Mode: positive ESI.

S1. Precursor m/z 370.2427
70.065 13 C4H8N+
81.070 11 C6H9+
88.076 83 C4H10NO+
88.112 50 C5H14N+
89.060 100 C4H9O2+
95.085 12 C7H11+
109.101 13 C8H13+
110.071 11
133.086 63
147.117 19 C11H15+
161.132 16 C12H17+
177.112 17 C8H17O4+ (loss of C8H19NO4)
225.160 11
283.174 29 C12H27O7+ (loss of C4H9NO)
Result: Ion formula probably C16H36NO8+. RT = 76 s.
Structure candidates for C16H35NO8 [M+H]+, most likely first: OCCNCCOCCOCCOCCOCCOCCOCCO: 20% | NCCOCCOCCOCCOCCOCCOCCOCCO: 18% | something else: 62%

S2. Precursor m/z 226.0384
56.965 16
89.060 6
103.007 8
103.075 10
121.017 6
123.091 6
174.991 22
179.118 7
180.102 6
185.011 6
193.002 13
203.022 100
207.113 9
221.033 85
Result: Likely metal adduct ion. RT = 65 s

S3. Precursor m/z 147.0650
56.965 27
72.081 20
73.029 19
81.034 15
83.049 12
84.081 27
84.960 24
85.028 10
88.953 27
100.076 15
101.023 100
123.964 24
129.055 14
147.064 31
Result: Neutral losses: H2O to 129.055, C2H6O to 101.023, CH2O2 + H2O to 83.049. Fragments with one fitting formula: 129.055 C6H9O3+, 101.023 C4H5O3+, 85.028 C4H5O2+, 84.081 C5H10N+, 83.049 C5H7O+, 81.034 C5H5O+, 73.029 C3H5O2+. RT = 67 s

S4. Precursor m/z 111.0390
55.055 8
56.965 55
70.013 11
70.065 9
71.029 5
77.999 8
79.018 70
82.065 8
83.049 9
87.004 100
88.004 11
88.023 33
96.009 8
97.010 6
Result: No annotation. RT = 66 s

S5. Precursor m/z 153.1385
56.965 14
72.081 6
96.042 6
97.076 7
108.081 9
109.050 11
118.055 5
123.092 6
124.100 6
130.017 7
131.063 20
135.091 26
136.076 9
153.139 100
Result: Ion formula probably C9H17N2+. RT = 83 s

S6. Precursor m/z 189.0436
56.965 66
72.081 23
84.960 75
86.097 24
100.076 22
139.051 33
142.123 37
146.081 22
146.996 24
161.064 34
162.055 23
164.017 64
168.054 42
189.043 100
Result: Likely calcium adduct ion: CaC7H12NONa+. RT = 87 s

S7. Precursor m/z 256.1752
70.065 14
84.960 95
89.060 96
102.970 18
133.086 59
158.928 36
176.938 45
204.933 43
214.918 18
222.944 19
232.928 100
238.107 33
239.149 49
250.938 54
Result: Ion formula C10H26NO6+; adduct and structure open. Much of the strong signal is not assigned to this ion. RT = 66 s

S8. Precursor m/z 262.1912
70.065 86 C4H8N+ (loss of C11H16N2O)
71.049 88 C4H7O+ (loss of C11H17N3)
116.071 64
120.081 59 C8H10N+ (loss of C7H14N2O)
132.081 51 C9H10N+ (loss of C6H14N2O)
140.107 67 C8H14NO+ (loss of C7H10N2)
144.081 82 C10H10N+ (loss of C5H14N2O)
159.092 84 C10H11N2+ (loss of C5H13NO)
170.060 42
188.071 85
240.018 85
245.092 89
258.028 62
262.191 100 C15H24N3O+ (precursor)
Result: Ion formula probably C15H24N3O+. This ion alone may not settle the call. RT = 71 s

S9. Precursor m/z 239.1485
70.065 3
84.081 3
84.960 5
86.096 3
89.060 100 C4H9O2+ (*CCOCCO)
111.092 4
114.091 3
120.081 6
133.086 36
134.097 4
137.107 4
167.118 3
174.991 5
193.002 4
Result: [M+H]+ of C10H22O6, probably pentaethylene glycol, OCCOCCOCCOCCOCCO. RT = 66 s.
Structure candidates for C10H22O6 [M+H]+, most likely first: pentaethylene glycol, OCCOCCOCCOCCOCCO: 82% | something else: 18%

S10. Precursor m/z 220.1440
73.029 24
86.096 40 C5H12N+ (loss of C7H6N2O)
89.060 18
120.081 90 C8H10N+ (loss of C4H8N2O)
123.092 28 C7H11N2+ (loss of C5H7NO)
130.065 94 C9H8N+ (loss of C3H10N2O)
132.044 50 C8H6NO+ (loss of C4H12N2)
148.076 37 C9H10NO+ (loss of C3H8N2)
153.102 29 C8H13N2O+ (loss of C4H5N)
158.060 47
166.086 49
176.071 100
177.102 16 C10H13N2O+ (loss of C2H5N)
204.066 18
Result: C12H18N3O+; most likely C12H17N3O as [M+H]+. No structure assigned. A better scan would help confirm this. RT = 64 s

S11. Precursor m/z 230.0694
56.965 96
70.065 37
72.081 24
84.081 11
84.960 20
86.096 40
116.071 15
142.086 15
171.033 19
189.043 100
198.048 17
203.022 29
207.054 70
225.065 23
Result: Fragments with one fitting formula: 142.086 C7H12NO2+, 116.071 C5H10NO2+, 86.096 C5H12N+, 84.081 C5H10N+, 72.081 C4H10N+, 70.065 C4H8N+. RT = 85 s

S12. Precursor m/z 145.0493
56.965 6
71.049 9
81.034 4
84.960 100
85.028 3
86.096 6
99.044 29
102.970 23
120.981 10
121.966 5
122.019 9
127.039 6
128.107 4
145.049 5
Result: Ion formula probably C6H9O4+. Much of the strong signal is not assigned to this ion. RT = 73 s

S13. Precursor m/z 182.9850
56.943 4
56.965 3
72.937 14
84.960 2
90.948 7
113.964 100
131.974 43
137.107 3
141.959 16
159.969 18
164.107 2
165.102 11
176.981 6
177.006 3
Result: Likely inorganic or metal-containing ion. RT = 80 s

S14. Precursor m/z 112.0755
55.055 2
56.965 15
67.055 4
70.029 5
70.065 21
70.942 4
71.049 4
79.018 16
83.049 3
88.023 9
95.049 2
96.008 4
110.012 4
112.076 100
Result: Ion formula C6H10NO+; adduct and structure open. RT = 79 s

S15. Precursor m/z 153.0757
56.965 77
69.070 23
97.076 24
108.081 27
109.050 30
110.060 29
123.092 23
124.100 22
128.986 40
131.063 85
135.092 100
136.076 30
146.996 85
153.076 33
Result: Fragments with one fitting formula: 110.060 C6H8NO+, 97.076 C5H9N2+. RT = 84 s

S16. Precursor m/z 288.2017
60.056 17
70.065 65 C4H8N+
72.081 10 C4H10N+
86.097 22 C5H12N+
90.977 28
112.076 30 C6H10NO+ (loss of C6H16N4O2)
121.065 26 C8H9O+ (loss of C4H17N5O2)
130.086 29 C6H12NO2+ (loss of C6H14N4O)
142.123 74 C8H16NO+ (loss of C4H10N4O2)
143.127 12
167.118 12 C9H15N2O+ (loss of C3H11N3O2)
175.119 53 C6H15N4O2+ (loss of C6H11NO)
271.165 25
288.203 100 C12H26N5O3+ (precursor)
Result: C12H26N5O3+; most likely C12H25N5O3 as [M+H]+. No structure assigned. RT = 72 s

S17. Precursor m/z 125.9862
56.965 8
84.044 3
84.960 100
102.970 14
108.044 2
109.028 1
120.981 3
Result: Likely calcium adduct ion: CaC3H4NO2+. RT = 66 s

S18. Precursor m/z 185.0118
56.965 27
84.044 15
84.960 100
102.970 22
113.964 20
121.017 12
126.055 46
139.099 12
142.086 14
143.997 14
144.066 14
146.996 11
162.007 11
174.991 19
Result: Fragments with one fitting formula: 84.044 C4H6NO+. RT = 77 s

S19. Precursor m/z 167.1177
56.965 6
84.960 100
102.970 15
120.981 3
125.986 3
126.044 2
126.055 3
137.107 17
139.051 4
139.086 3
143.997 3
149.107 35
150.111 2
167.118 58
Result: Ion formula C9H15N2O+; adduct and structure open. A better scan would help confirm this. Much of the strong signal is not assigned to this ion. RT = 66 s

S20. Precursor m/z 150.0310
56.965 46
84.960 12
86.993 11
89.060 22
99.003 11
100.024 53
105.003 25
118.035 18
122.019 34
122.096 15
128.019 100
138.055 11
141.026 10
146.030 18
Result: Fragments with one fitting formula: 89.060 C4H9O2+. RT = 68 s

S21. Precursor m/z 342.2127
87.044 28 C4H7O2+
89.060 61 C4H9O2+
103.039 100 C4H7O3+
131.070 17 C6H11O3+
133.086 35
147.065 11 C6H11O4+ (loss of C8H21NO4)
175.097 9 C8H15O4+ (loss of C6H17NO4)
177.113 11 C8H17O4+ (loss of C6H15NO4)
186.922 11
204.933 37
222.944 14
297.154 32 C12H25O8+ (loss of C2H7N)
319.001 16
337.011 15
Result: Tentatively CCOC(=O)COCCOCCOCCOCCOCCO or a related isomer (C14H28O8, [M+NH4]+). RT = 82 s.
Structure candidates for C14H28O8 [M+NH4]+, most likely first: CCOC(=O)COCCOCCOCCOCCOCCO: 42% | something else: 58%

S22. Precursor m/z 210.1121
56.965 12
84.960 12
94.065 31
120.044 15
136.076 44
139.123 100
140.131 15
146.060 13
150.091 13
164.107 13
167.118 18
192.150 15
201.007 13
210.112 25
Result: C11H16NO3+; most likely C11H15NO3 as [M+H]+. No structure assigned. RT = 78 s

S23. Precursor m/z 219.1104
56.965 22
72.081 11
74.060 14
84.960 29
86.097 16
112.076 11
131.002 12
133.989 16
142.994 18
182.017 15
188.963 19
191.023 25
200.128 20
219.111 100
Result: Ion formula C10H16N2NaO2+; adduct and structure open. This ion alone may not settle the call. Much of the strong signal is not assigned to this ion. RT = 75 s

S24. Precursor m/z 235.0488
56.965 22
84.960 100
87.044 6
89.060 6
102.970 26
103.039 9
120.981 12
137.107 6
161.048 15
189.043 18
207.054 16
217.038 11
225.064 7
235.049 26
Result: Likely calcium adduct ion: CaC7H15O6+. RT = 79 s

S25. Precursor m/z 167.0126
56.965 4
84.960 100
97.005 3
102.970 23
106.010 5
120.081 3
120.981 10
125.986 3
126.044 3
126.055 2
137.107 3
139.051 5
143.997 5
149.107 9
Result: Likely inorganic or metal-containing ion. RT = 77 s

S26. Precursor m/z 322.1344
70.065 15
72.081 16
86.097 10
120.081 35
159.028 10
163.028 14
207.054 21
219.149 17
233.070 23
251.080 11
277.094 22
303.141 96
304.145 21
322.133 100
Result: Fragments with one fitting formula: 120.081 C8H10N+, 86.097 C5H12N+, 72.081 C4H10N+, 70.065 C4H8N+. RT = 67 s

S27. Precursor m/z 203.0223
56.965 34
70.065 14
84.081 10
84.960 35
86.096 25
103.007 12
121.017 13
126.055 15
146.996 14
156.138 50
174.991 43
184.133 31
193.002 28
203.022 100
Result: Neutral losses: C2H4 to 174.991, C6H10O4 to 56.965. Fragments with one fitting formula: 126.055 C6H8NO2+, 70.065 C4H8N+. RT = 74 s

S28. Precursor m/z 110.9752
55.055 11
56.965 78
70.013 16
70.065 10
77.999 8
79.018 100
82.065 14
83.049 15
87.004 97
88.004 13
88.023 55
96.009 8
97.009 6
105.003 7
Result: No annotation. RT = 87 s

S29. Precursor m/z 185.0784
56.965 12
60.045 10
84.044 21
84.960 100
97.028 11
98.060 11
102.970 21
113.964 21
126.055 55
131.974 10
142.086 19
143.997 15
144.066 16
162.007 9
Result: Ion formula probably C7H14NaO4+. This spectrum alone may not be enough to confirm it. Much of the strong signal is not assigned to this ion. RT = 85 s

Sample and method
Sample origin: Homo sapiens
MS platform: Q Exactive
Study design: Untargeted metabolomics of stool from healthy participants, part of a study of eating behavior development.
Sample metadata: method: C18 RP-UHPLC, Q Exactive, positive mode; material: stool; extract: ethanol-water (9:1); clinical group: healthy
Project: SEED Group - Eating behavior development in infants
